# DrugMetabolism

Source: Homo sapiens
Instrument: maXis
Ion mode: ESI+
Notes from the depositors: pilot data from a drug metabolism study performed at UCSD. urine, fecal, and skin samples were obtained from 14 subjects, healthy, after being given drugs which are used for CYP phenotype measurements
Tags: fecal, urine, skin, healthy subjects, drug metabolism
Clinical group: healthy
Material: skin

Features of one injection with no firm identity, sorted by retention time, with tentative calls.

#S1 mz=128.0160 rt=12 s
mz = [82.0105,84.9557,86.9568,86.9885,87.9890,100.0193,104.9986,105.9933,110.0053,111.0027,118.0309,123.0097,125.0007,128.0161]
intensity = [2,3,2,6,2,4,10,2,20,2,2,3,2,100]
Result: Tentatively Pyrithione, On1ccccc1=S (C5H5NOS, [M+H]+).

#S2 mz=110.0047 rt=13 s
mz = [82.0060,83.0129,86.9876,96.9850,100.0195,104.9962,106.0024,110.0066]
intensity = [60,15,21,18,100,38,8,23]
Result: Tentative composition C5H4NS+. This ion alone may not settle the call. Much of the strong signal is not assigned to this ion.

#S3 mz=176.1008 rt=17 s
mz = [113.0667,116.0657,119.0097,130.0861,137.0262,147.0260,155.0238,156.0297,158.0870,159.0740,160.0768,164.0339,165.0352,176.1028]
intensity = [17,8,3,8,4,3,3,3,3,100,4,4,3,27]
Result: Likely Citrulline, NC(=O)NCCCC(N)C(=O)O (C6H13N3O3, [M+H]+). Class: Carboxylic acids and derivatives. This scan alone may not settle the call.
Structure candidates for C6H13N3O3 [M+H]+, most likely first: Citrulline, NC(=O)NCCCC(N)C(=O)O, p=0.82; something else, p=0.18
Assigned peaks: 159.0740: C6H11N2O3+ loss of NH3; 176.1028: C6H14N3O3+ precursor

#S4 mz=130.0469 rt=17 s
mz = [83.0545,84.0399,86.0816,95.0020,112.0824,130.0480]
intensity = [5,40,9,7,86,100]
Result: Ion formula C3H9NNaO3+; adduct and structure open. This scan alone may not settle the call.

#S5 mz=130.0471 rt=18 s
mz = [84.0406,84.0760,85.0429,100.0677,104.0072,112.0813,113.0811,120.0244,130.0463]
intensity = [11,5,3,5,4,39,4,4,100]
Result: Ion formula C3H9NNaO3+; adduct and structure open. This scan alone may not settle the call.

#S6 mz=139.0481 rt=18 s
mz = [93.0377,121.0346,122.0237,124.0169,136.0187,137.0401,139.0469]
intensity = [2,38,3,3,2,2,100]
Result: Ion formula C4H8N2NaO2+; adduct and structure open. This scan alone may not settle the call.

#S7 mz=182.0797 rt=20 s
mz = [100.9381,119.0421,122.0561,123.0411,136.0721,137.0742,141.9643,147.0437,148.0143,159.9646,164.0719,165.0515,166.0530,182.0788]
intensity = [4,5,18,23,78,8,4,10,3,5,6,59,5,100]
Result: Ion formula C9H12NO3+; adduct and structure open. This scan alone may not settle the call.

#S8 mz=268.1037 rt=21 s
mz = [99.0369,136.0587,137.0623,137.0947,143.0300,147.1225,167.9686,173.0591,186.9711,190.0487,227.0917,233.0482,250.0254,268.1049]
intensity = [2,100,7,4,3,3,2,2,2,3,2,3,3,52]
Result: C10H14N5O4+; most likely C10H13N5O4 as [M+H]+. No structure assigned. Class: Purine nucleosides.
Structure candidates for C10H13N5O4 [M+H]+, most likely first: Adenosine, Nc1ncnc2c1ncn2C1OC(CO)C(O)C1O, p=0.23; 2-(6-aminopurin-9-yl)-5-methoxyoxolane-3,4-diol, COC1OC(n2cnc3c(N)ncnc32)C(O)C1O, p=0.07; something else, p=0.70

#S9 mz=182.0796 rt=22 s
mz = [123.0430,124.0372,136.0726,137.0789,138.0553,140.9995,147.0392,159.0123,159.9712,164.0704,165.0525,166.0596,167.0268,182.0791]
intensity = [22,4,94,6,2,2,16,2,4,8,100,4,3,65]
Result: Ion formula C9H12NO3+; adduct and structure open. Class: Carboxylic acids and derivatives. This scan alone may not settle the call.
Assigned peaks: 123.0430: C7H7O2+ loss of C2H5NO; 124.0372: C6H6NO2+ loss of C3H6O; 164.0704: C9H10NO2+ loss of H2O; 165.0525: C9H9O3+ loss of NH3; 182.0791: C9H12NO3+ precursor

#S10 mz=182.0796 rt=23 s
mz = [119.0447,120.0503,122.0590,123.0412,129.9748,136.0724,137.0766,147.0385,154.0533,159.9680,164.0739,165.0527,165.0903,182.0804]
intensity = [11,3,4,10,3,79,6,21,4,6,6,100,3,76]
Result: Ion formula C9H12NO3+; adduct and structure open. This scan alone may not settle the call.

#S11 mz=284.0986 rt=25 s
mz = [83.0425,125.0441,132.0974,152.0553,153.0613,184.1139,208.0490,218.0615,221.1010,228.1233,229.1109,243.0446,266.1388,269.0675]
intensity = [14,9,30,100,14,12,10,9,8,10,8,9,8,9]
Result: Tentative composition C10H14N5O5+.
Structure candidates for C10H13N5O5 [M+H]+, most likely first: Guanosine, Nc1nc2c(ncn2C2OC(CO)C(O)C2O)c(=O)[nH]1, p=0.07; Nc1cc2nn(C3OC(CO)C(O)C3O)nc2c(=O)[nH]1, p=0.04; something else, p=0.89
Assigned peaks: 152.0553: C5H6N5O+

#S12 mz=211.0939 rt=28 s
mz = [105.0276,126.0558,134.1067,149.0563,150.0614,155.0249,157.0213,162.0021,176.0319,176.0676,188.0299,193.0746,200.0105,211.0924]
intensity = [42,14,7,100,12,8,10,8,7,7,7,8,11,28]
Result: Ion formula C11H15O4+; adduct and structure open. This scan alone may not settle the call. Much of the strong signal is not assigned to this ion.

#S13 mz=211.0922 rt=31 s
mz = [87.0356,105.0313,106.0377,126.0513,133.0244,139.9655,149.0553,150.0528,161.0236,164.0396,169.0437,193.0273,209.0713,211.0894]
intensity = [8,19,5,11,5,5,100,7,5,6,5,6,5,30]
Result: Tentative composition C9H16NaO4+. This scan alone may not settle the call.
Assigned peaks: 105.0313: C5H6NaO+; 149.0553: C7H10NaO2+ loss of C2H6O2

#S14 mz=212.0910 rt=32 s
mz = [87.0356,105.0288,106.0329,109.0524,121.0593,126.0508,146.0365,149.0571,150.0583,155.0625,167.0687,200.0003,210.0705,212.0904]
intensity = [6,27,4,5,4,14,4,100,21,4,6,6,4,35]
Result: C10H14NO4+; most likely C10H10O4 as [M+NH4]+. No structure assigned. Much of the strong signal is not assigned to this ion.

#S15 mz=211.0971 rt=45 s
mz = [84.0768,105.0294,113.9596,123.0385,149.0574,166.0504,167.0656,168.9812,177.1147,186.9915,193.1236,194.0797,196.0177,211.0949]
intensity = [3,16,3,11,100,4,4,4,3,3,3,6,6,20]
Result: Likely 2-(2-Hydroxyethoxy)ethyl benzoate, O=C(OCCOCCO)c1ccccc1 (C11H14O4, [M+H]+). Class: Benzene and substituted derivatives. This scan alone may not settle the call.
Structure candidates for C11H14O4 [M+H]+, most likely first: 2-(2-Hydroxyethoxy)ethyl benzoate, O=C(OCCOCCO)c1ccccc1, p=0.71; something else, p=0.29
Assigned peaks: 149.0574: C9H9O2+ loss of C2H6O2; 211.0949: C11H15O4+ precursor
